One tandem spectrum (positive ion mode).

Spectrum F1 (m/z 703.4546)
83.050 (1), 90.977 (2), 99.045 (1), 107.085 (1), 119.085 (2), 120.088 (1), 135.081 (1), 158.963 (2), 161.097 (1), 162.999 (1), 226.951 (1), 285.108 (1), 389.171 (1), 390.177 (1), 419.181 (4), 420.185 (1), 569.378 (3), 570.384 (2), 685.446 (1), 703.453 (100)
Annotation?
By mass alone: 135.081 C9H11O+, 119.085 C9H11+, 107.085 C8H11+, 99.045 C5H7O2+. Observed at 1212 s.

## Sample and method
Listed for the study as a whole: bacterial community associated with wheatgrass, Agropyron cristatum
Instrument: Agilent iFunnel 6550 Q-ToF LC/MS System
Study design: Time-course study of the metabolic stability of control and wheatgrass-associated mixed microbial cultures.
This injection: material: mixed microbial culture
Dataset: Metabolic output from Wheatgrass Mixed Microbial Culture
